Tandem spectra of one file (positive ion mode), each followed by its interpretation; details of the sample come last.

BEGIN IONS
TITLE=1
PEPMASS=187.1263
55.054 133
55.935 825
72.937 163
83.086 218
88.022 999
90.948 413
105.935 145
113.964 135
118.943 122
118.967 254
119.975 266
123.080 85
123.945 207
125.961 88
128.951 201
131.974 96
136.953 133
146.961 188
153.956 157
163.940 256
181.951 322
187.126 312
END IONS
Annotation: Composition C9H19N2S+; not identified further. A better scan would help confirm this. Much of the strong signal is not assigned to this ion. It comes off at 1.3 min.

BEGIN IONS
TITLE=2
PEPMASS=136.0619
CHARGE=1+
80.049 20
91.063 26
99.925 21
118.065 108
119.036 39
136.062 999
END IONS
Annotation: Composition C5H6N5+; not identified further. It comes off at 8.1 min.

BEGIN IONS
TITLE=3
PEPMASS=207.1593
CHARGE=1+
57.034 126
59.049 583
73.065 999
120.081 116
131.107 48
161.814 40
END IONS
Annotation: Formula candidates: C10H23O4+ 0.83. If right, neutral C10H22O4, [M+H]+. If C10H23O4+: assigned ions: 131.107 C7H15O2+, 73.065 C4H9O+, 59.049 C3H7O+, 57.034 C3H5O+. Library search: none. It comes off at 4.5 min.

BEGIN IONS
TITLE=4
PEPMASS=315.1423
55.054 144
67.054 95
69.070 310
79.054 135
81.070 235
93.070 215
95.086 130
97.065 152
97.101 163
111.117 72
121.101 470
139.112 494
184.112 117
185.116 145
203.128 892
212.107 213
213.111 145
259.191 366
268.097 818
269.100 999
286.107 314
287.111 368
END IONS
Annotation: Composition C18H20NO4+; not identified further. Likely class: Coumarins and derivatives. The selected precursor is its M+1 isotope peak. Confidence 0.96. It comes off at 6.4 min.

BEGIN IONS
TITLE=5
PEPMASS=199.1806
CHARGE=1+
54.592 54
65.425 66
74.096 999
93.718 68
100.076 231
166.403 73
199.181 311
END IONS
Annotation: Likely formula C11H22N2O ([M+H]+, ion C11H23N2O+). Likely class: Organic carbonic acids and derivatives. Confidence 0.89. It comes off at 9.5 min.
Peak formulas, by exact mass: 74.096 C4H12N+; 100.076 C5H10NO+ loss of C6H13N; 199.181 precursor
Chance of each structure for C11H22N2O [M+H]+: 3-cyclohexyl-1,1-diethylurea, CCN(CC)C(=O)NC1CCCCC1, p=17%; none of these, p=83%

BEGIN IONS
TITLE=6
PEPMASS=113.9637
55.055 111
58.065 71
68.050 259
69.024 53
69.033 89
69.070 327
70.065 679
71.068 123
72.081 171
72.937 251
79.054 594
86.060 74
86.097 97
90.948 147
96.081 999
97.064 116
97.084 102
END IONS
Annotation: Probably not a sample metabolite as such: iron adduct ion, FeC2H4NO+. A better scan would help confirm this. Confidence 0.95. It comes off at 4.2 min.

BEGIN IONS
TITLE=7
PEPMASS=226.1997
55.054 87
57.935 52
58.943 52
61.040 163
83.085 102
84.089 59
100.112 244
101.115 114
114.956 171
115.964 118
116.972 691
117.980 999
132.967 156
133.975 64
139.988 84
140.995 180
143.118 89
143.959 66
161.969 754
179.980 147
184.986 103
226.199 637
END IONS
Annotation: Ion formula probably C13H25N2O+. The selected precursor is its M+1 isotope peak. It comes off at 6.0 min.

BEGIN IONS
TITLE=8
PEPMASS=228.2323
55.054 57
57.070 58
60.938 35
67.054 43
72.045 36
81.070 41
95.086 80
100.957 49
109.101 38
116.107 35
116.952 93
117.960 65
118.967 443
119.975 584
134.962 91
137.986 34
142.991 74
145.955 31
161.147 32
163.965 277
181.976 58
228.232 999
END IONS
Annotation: Reads as inorganic or metal-containing ion. Confidence 0.80. It comes off at 6.4 min.

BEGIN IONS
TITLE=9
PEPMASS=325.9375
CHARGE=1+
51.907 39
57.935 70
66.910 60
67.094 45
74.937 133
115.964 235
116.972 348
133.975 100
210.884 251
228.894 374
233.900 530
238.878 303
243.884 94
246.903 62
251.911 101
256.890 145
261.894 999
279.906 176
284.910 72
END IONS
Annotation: Reads as inorganic or metal-containing ion. Confidence 0.80. It comes off at 6.7 min.

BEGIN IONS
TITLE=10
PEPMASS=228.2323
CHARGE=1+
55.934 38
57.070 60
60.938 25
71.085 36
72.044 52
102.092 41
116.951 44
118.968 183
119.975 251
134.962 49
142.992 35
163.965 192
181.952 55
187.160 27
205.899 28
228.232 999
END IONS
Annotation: Reads as inorganic or metal-containing ion. Confidence 0.80. It comes off at 5.0 min.

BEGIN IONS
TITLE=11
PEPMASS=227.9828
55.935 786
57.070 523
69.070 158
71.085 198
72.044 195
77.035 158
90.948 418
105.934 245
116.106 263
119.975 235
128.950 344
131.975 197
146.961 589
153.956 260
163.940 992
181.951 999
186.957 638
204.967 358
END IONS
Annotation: Reads as inorganic or metal-containing ion. Confidence 0.80. It comes off at 2.8 min.

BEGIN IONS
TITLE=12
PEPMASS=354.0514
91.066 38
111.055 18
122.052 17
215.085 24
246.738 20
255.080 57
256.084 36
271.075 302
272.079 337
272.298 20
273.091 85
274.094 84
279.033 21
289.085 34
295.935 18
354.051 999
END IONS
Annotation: Mass differences fit SO3 to 274.094. Fragments with one fitting formula: 111.055 C5H7N2O+. No confident formula. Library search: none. It comes off at 4.6 min.

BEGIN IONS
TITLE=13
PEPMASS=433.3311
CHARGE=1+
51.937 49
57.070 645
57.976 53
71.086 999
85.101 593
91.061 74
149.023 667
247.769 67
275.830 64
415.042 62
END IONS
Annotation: Likely formula C27H44O4 ([M+H]+, ion C27H45O4+). Likely class: Benzene and substituted derivatives. Confidence 0.91. It comes off at 1.1 min.
Peak formulas, by exact mass: 57.070 C4H9+; 71.086 C5H11+; 85.101 C6H13+; 149.023 C8H5O3+
Chance of each structure for C27H44O4 [M+H]+: CC(C)CCCCCCCOC(=O)c1ccccc1C(=O)OCCCCCCC(C)C, p=14%; 2-O-decyl 1-O-nonyl benzene-1,2-dicarboxylate, CCCCCCCCCCOC(=O)c1ccccc1C(=O)OCCCCCCCCC, p=9%; none of these, p=77%

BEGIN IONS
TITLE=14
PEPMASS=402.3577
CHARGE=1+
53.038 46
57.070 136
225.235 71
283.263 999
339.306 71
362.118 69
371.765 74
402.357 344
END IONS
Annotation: Composition C23H48NO4+; not identified further. A better scan would help confirm this. Confidence 0.97. It comes off at 7.1 min.
Peak formulas, by exact mass: 53.038 C4H5+; 57.070 C4H9+; 283.263 C18H35O2+; 402.357 precursor
Chance of each structure for C23H48NO4 [M]+: 2-hexadecanoyloxyethyl-bis(2-hydroxyethyl)-methylazanium, CCCCCCCCCCCCCCCC(=O)OCC[N+](C)(CCO)CCO, p=33%; none of these, p=67%

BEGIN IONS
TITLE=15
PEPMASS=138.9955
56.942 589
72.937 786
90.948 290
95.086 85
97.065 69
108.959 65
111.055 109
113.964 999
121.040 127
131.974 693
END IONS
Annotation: Reads as inorganic or metal-containing ion. Confidence 0.80. It comes off at 7.9 min.

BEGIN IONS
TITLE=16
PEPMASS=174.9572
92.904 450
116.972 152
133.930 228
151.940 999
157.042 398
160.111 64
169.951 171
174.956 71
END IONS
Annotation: Reads as inorganic or metal-containing ion. Confidence 0.80. It comes off at 8.0 min.

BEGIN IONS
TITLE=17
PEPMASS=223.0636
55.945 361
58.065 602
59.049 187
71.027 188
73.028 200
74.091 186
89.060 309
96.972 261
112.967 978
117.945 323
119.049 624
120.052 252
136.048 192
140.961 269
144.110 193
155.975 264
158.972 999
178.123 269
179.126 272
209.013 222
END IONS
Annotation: Fragments with one fitting formula: 89.060 C4H9O2+, 73.028 C3H5O2+, 59.049 C3H7O+, 58.065 C3H8N+. No confident formula. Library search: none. It comes off at 8.3 min.

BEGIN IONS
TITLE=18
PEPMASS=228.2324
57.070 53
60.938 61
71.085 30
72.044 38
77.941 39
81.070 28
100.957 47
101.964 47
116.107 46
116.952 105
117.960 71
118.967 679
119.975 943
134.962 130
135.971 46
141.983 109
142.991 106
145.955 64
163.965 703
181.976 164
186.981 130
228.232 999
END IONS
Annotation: Reads as inorganic or metal-containing ion. Confidence 0.80. It comes off at 7.3 min.

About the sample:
MS platform: Q Exactive
Study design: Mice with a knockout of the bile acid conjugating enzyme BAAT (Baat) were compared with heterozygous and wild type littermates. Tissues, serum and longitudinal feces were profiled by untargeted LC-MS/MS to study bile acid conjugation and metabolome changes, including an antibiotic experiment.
Run type: blank
Title: BAAT knockout mouse metabolome
Tags: Mouse, bile acid, BAAT
MassIVE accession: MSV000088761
